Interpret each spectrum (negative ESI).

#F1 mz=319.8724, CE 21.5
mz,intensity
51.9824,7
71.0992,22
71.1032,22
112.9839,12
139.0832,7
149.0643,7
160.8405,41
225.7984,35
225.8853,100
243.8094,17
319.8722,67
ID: Likely inorganic or metal-containing ion. (p = 0.80). RT 32.0 min.

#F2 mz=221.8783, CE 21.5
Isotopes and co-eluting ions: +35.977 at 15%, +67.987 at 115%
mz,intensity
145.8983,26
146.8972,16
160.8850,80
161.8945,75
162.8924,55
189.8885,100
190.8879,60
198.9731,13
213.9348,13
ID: Likely inorganic or metal-containing ion. (p = 0.80). RT 32.0 min.

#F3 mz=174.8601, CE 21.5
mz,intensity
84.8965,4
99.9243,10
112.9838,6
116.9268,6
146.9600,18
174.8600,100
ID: Likely inorganic or metal-containing ion. (p = 0.80) The spectrum may be mixed. RT 32.0 min.

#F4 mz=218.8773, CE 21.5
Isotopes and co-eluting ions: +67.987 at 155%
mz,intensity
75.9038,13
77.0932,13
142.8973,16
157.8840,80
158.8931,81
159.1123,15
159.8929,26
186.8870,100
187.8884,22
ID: Likely inorganic or metal-containing ion. (p = 0.80). RT 32.0 min.

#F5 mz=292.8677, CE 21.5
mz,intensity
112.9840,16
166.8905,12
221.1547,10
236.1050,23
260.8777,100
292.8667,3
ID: Likely inorganic or metal-containing ion. (p = 0.80). RT 32.0 min.

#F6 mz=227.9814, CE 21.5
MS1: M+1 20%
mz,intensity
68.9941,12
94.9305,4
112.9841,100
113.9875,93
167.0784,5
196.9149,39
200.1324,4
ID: Likely inorganic or metal-containing ion. (p = 0.80). RT 32.0 min.

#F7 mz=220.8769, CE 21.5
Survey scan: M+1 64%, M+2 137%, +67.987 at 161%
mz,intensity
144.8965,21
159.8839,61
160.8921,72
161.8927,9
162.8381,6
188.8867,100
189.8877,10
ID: Likely inorganic or metal-containing ion. (p = 0.80). RT 32.0 min.

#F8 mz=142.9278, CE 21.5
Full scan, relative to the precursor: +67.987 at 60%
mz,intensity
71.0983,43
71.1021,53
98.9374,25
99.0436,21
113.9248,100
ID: Likely inorganic or metal-containing ion. This scan alone may not settle the call. (p = 0.78). RT 32.0 min.

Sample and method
Species: Solanum lycopersicum
MS platform: Thermo Q Exactive Plus Orbitrap
Material: roots
Treatment: control (no waterlogging)
Extract: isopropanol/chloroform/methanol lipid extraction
Strain: Moneymaker
Method: C30 reversed phase, negative mode
This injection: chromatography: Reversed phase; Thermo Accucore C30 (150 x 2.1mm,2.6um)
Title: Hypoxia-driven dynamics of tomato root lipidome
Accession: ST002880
